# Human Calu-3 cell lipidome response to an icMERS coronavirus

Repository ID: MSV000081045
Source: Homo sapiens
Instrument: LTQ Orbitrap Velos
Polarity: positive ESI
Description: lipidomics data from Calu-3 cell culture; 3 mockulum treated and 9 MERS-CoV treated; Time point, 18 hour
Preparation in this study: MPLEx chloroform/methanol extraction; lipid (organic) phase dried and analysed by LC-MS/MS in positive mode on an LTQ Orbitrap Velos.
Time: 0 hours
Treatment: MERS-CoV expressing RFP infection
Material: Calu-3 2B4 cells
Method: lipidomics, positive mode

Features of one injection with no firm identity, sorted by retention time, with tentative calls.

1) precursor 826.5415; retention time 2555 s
strong (>30%): 184.0731 [C5H15NO4P+]
medium (5-30%): 222.0134 627.5419 605.5516 [C39H73O4+] 167.9802
weak (<5%): 465.0701 522.1306 223.2251 786.6530 578.5258 512.5288 134.0671 326.7110 399.2895 282.8784 551.5920 251.9277
Call: Best ion formula, uncertain: C41H81NO13P+. This ion alone may not settle the call. Estimated probability 0.79.

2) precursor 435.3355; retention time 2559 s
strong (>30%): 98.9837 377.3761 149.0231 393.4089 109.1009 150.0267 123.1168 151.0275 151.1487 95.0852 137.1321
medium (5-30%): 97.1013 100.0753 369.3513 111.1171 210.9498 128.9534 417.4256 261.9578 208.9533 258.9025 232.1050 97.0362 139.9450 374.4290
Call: Fragments with one fitting formula: 151.1487 C11H19+, 137.1321 C10H17+, 123.1168 C9H15+, 111.1171 C8H15+, 109.1009 C8H13+, 97.1013 C7H13+, 95.0852 C7H11+. Formula: undetermined. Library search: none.

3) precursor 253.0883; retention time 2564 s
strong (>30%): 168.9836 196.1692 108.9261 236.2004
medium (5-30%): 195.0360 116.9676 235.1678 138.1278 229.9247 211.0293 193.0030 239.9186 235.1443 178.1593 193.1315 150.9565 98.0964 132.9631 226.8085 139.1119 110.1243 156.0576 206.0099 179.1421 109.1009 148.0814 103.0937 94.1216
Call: Fragments with one fitting formula: 139.1119 C9H15O+, 109.1009 C8H13+. Formula: undetermined. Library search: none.

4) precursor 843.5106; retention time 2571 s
strong (>30%): 505.2313 [C25H39NaO7P+] 339.2888 [C21H39O3+] 407.2549 385.2728 [C25H37O3+] 459.2471 [C21H41NaO7P+]
medium (5-30%): 120.9659 487.2206 [C25H37NaO6P+] 843.5016 195.0024 [C3H9NaO6P+] 425.2654
weak (<5%): 361.2701 [C21H38NaO3+] 441.2368 184.0729 176.9927 95.0850 119.0853 121.1011 107.0860
Call: Best ion formula, uncertain: C46H77NaO10P+.

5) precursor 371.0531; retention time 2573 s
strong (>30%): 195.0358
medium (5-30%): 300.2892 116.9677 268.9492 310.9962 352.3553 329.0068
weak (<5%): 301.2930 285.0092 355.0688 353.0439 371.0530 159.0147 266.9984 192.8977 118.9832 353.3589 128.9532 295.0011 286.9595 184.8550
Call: Likely metal adduct ion. A better scan would help confirm this. Estimated probability 0.76.

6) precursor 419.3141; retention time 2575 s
strong (>30%): 149.0231 [C8H5O3+]
medium (5-30%): 149.0597 [C9H9O2+] 128.9530 95.0852 [C7H11+]
weak (<5%): 109.1010 [C8H13+] 123.1163 135.1175 121.1018 123.0802 369.3532 133.1008 153.0549 97.1005 147.9478 202.2467 137.1326 149.1330 157.0608 164.9185 321.3367 343.3698
Call: C26H43O4+; most likely C26H42O4 as [M+H]+. No structure assigned. Class: Benzene and substituted derivatives. Estimated probability 0.83.

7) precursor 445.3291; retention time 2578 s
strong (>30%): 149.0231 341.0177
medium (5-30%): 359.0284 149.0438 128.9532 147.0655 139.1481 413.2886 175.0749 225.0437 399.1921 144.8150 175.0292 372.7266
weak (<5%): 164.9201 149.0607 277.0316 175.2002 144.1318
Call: Likely siloxane background ion. Estimated probability 0.95.

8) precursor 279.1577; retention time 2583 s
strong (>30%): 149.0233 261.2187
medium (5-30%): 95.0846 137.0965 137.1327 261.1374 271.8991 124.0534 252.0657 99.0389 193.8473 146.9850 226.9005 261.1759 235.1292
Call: C16H23O4+; most likely C16H22O4 as [M+H]+. No structure assigned.

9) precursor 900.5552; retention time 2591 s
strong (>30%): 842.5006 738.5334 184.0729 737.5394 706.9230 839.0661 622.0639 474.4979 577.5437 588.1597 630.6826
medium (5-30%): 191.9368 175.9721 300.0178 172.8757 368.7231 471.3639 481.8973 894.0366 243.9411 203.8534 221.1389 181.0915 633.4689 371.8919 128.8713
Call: Best ion formula, uncertain: C47H83NO13P+. This ion alone may not settle the call.

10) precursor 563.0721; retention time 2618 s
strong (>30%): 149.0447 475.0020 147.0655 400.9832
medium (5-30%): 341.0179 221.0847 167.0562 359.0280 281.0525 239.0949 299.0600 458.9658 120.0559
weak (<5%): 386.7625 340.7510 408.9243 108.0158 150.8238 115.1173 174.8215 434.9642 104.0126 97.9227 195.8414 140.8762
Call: Likely siloxane background ion. Estimated probability 0.95.

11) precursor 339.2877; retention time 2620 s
strong (>30%): 339.2892 [precursor]
medium (5-30%): 135.1167 [C10H15+] 121.1011 [C9H13+] 109.1010 [C8H13+]
weak (<5%): 95.0852 [C7H11+] 97.1008 [C7H13+] 265.2523 [C18H33O+ (C3H6O2 lost)] 149.1322 [C11H17+] 111.1167 [C8H15+] 247.2413 [C18H31+ (C3H8O3 lost)] 123.1167 [C9H15+] 321.2778 [C21H37O2+ (H2O lost)] 153.1274 [C10H17O+] 163.1480 [C12H19+] 107.0852 [C8H11+] 139.1114 [C9H15O+] 111.0804 [C7H11O+] 97.0648 [C6H9O+] 177.1645 191.1781 [C14H23+] 128.9529 137.1324 [C10H17+] 125.0955 [C8H13O+] 151.1479 [C11H19+] 93.0696 [C7H9+] 167.1422 [C11H19O+] 165.1633 [C12H21+] 125.1327 [C9H17+]
Call: C21H39O3+; most likely C21H40O4 as [M+H-H2O]+. No structure assigned. Estimated probability 0.84.

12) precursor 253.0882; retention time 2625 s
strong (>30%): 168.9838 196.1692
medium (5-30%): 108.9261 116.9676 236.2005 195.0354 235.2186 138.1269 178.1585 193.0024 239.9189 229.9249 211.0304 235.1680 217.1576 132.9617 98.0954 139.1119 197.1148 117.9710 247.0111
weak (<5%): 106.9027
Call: Fragments with one fitting formula: 139.1119 C9H15O+. Formula: undetermined. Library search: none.

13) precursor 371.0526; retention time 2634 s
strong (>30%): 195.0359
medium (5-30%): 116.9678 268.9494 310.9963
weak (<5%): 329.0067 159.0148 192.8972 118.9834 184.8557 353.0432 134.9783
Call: Likely metal adduct ion. Estimated probability 0.78.

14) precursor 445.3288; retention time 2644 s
strong (>30%): 149.0230 [C8H5O3+] 177.0906 [C11H13O2+] 341.0168
medium (5-30%): 139.1478 [C10H19+] 97.1006 [C7H13+] 359.0276 427.3577 389.2260 179.0693 [C10H11O3+] 381.4050 109.1007 [C8H13+] 217.1007 [C17H13+] 262.9494 348.9024 369.2940 346.9461 187.0135 431.4622
weak (<5%): 426.8650 147.1466
Call: Best ion formula, uncertain: C28H45O4+. A better scan would help confirm this. Estimated probability 0.87.
Possible structures for C28H44O4 [M+H]+ (probability): CCCCCCC=CCCOC(=O)c1ccccc1C(=O)OCCCCCCCCCC (in silico) 0.09 | CC1CCC(C(C)C)C(OC(=O)C2=CCC(C(=O)OC3CC(C)CCC3C(C)C)=CC2)C1 0.03 | something else 0.88

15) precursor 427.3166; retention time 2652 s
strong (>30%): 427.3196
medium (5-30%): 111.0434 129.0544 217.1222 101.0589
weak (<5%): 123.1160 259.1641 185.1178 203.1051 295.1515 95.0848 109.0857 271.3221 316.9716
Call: Fragments with one fitting formula: 129.0544 C6H9O3+, 123.1160 C9H15+, 95.0848 C7H11+. Tentative formulas, best first: C28H43O3+ (62% of fragment height); C26H44NaO3+ (62% of fragment height). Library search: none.

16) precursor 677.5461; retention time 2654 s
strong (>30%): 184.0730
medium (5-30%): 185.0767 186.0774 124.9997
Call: Likely inorganic or metal-containing ion. A better scan would help confirm this. Estimated probability 0.77.

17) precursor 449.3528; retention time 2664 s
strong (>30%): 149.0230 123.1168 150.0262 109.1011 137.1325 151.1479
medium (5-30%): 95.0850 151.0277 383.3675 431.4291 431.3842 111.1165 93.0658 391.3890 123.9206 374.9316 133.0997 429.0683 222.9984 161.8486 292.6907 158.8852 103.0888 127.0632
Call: Fragments with one fitting formula: 151.1479 C11H19+, 137.1325 C10H17+, 123.1168 C9H15+, 111.1165 C8H15+, 109.1011 C8H13+, 95.0850 C7H11+. Formula: undetermined. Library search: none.

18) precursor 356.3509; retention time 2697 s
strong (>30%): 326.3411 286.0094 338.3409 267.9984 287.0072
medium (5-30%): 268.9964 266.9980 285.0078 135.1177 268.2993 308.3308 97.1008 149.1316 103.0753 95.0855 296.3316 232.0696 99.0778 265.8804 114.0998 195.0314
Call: C22H46NO2+; most likely C22H45NO2 as [M+H]+. No structure assigned.

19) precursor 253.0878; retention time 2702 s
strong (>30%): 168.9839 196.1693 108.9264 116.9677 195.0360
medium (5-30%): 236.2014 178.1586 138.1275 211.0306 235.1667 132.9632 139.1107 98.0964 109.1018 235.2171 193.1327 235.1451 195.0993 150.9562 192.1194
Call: Formula: undetermined. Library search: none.
